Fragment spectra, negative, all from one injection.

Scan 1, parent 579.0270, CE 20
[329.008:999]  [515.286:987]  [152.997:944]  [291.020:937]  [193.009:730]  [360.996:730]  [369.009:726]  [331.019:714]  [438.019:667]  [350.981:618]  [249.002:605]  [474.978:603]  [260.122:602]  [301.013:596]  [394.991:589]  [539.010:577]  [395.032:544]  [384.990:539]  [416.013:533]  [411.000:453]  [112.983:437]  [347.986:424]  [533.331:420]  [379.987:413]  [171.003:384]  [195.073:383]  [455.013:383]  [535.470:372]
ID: Peaks explained: 329.008 C11H11N2O6P2-, 291.020 C6H11O13-. Ion formula probably C15H21N2O18P2-. The spectrum may be mixed. Retention 7.8 min.

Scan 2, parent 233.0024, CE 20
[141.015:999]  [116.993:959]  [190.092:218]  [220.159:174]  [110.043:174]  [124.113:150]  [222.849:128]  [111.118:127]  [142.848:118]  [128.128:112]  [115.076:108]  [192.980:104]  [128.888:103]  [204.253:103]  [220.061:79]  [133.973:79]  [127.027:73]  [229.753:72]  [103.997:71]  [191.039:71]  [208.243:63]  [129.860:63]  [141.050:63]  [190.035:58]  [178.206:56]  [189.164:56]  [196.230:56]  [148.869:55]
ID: Formula: undetermined. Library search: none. The spectrum may be mixed. Retention 7.9 min.

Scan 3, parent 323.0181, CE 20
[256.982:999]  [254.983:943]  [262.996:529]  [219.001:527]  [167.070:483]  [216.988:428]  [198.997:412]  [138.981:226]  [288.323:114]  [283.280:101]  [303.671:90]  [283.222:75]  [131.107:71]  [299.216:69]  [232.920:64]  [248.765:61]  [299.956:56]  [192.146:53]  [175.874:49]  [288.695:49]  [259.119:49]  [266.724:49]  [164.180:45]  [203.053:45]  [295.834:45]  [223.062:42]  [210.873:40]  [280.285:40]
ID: Losses from the precursor: C2H4O2 to 262.996. Formula: undetermined. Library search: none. Retention 7.9 min.

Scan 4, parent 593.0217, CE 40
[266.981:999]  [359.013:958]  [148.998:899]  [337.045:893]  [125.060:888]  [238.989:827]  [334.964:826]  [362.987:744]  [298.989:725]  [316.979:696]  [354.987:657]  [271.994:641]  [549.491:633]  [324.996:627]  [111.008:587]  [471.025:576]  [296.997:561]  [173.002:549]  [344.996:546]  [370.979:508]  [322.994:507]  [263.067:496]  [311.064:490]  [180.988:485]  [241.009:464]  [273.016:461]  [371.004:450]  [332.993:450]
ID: Formula: undetermined. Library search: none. The spectrum may be mixed. Retention 8.2 min.

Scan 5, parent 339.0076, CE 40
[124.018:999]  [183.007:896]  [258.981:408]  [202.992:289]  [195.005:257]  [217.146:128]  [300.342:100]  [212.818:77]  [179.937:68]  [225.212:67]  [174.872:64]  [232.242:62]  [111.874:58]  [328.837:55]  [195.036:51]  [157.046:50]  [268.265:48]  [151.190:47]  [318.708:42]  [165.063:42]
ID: Tentative formulas, best first: C8H11N4O7S2- (score 0.15, explains 55%). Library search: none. The spectrum may be mixed. Retention 8.3 min.

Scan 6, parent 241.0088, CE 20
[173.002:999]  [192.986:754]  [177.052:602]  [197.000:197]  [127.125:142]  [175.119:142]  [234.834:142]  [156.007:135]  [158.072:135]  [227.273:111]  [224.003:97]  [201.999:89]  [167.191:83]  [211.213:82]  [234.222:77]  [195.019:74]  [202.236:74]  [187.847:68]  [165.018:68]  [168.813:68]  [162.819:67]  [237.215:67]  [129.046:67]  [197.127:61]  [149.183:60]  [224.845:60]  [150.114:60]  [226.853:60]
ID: Formula: undetermined. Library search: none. The spectrum may be mixed. Retention 8.4 min.

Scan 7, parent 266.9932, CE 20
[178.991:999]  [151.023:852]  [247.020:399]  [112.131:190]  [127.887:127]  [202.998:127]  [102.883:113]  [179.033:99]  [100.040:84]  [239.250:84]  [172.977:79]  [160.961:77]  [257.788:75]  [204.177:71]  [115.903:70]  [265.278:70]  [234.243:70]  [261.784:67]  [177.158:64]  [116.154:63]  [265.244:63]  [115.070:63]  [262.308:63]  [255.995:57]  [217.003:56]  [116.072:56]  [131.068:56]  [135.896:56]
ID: Formula: undetermined. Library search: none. Retention 8.6 min.

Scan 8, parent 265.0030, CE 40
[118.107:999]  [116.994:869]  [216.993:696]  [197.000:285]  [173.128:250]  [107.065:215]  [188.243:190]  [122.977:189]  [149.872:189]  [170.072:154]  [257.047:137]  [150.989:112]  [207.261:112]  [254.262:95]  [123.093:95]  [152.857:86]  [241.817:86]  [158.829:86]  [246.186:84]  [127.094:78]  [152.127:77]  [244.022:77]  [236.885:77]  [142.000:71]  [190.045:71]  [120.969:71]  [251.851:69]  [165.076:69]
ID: Formula: undetermined. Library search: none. The spectrum may be mixed. Retention 9.0 min.

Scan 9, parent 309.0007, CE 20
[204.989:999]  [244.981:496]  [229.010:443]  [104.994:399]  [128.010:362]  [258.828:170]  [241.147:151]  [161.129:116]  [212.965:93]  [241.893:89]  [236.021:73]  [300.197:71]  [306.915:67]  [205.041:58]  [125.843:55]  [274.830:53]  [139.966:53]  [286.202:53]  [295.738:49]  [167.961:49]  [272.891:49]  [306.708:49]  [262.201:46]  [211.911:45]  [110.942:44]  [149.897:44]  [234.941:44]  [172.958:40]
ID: Tentative formulas, best first: C12H9N2O4S2- (score 0.30, explains 39%). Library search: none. The spectrum may be mixed. Retention 9.3 min.

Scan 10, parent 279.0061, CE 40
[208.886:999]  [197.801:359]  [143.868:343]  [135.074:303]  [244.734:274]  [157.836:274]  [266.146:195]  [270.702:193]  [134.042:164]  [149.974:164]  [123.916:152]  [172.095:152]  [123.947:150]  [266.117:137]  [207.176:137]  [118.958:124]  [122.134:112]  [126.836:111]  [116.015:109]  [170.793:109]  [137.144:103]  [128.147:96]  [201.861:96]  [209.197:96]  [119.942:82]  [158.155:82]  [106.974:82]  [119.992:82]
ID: Formula: undetermined. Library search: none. Retention 9.5 min.

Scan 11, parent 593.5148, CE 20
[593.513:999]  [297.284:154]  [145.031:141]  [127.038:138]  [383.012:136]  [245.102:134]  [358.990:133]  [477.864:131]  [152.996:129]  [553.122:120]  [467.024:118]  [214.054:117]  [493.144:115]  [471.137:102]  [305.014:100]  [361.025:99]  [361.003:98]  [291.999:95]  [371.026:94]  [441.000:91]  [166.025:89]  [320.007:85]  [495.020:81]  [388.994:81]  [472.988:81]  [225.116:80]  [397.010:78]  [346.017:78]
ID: Ion formula probably C37H69O5-. A better scan would help confirm this. Some main peaks are unassigned, so the spectrum may be mixed. The spectrum may be mixed. Retention 9.6 min.

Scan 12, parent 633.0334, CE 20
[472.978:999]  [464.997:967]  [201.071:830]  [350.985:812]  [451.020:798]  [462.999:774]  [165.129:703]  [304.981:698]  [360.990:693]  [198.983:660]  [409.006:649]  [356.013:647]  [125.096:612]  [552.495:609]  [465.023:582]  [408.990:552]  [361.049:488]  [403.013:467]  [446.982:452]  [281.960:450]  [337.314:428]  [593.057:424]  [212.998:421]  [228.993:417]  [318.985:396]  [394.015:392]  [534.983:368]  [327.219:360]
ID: Formula: undetermined. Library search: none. The spectrum may be mixed. Retention 9.8 min.

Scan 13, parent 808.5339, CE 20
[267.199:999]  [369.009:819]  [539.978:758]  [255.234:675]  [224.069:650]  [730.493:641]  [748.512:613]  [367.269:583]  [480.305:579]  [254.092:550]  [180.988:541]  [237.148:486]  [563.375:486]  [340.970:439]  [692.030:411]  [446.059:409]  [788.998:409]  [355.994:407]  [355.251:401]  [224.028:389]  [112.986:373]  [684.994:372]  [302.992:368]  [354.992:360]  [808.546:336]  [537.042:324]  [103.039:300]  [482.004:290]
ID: Losses from the precursor: C2H4O2 to 748.512. Main product ions: 748.512 C39H75NO10P-, 224.069 C7H15NO5P-. Ion formula probably C41H79NO12P-. Retention 9.8 min.

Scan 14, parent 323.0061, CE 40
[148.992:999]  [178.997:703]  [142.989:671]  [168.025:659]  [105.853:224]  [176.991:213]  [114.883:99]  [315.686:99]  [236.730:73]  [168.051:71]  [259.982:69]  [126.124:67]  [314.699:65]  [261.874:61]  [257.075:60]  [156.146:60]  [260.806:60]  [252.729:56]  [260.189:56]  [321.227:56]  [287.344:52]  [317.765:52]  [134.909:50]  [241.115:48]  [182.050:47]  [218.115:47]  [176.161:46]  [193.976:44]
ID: Fragments: 178.997 C9H4FOS-, 148.992 C4H3ClFN2O-. Ion formula probably C14H9ClFN2O2S-. (p = 0.59). Retention 10.0 min.

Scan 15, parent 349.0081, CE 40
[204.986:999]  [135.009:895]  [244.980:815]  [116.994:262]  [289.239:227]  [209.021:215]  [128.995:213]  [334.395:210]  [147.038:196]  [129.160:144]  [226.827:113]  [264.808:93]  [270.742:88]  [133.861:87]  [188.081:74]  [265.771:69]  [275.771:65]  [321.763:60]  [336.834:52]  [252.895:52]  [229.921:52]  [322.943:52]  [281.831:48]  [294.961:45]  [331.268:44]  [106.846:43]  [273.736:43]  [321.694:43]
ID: Tentative formulas, best first: C11H10ClN2O9- (score 0.09, explains 44%). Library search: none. The spectrum may be mixed. Retention 10.0 min.

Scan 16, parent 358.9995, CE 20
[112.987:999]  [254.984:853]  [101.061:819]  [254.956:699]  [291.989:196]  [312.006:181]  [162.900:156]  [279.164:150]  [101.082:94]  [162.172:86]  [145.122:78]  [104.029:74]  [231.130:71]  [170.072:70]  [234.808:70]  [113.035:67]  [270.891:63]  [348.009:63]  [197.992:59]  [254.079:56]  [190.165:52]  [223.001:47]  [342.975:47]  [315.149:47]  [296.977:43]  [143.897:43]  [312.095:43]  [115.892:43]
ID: Formula: undetermined. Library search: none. Retention 10.4 min.

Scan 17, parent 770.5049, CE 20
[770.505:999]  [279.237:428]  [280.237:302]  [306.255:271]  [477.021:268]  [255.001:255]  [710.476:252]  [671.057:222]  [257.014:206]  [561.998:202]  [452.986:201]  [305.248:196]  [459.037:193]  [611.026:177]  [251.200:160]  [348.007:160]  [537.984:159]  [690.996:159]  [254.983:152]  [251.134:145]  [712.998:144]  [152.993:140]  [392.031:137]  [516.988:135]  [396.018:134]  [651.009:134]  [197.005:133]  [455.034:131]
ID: Ion formula probably C42H74O10P-. The selected precursor is its M+1 isotope peak. The spectrum may be mixed. Retention 10.5 min.

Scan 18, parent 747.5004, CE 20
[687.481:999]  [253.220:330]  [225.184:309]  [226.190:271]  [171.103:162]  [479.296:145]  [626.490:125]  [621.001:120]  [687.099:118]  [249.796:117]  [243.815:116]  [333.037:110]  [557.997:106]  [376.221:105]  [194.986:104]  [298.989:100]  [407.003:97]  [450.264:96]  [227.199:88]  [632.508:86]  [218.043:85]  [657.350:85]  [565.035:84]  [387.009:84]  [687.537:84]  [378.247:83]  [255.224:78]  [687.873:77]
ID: Ion formula probably C39H73NO10P-. The selected precursor is its M+1 isotope peak. Retention 10.6 min.

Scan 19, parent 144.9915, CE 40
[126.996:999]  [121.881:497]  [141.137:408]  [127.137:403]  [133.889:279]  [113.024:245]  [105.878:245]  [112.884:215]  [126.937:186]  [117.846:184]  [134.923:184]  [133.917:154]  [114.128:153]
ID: Formula: undetermined. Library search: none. Retention 10.8 min.

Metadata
Instrument: Agilent 6560 Ion Mobility
Preparation in this study: Cell lysis, methanol protein precipitation, MTBE liquid-liquid extraction with SPLASH LIPIDOMIX; hydrophobic phase analysed by reversed-phase LC-MS (Hypersil GOLD aQ) on Agilent 6560 ion mobility, negative mode.
This injection: run type: pooled QC; method: negative mode, DDA, reversed phase lipidomics; chromatography: Reversed phase; Thermo Hypersil GOLD aQ (100 x 2.1mm,1.9um); material: Kidney
Data set: Hypertonic stress promotes intracellular lipid accumulation via glutamine anaplerosis
Accession: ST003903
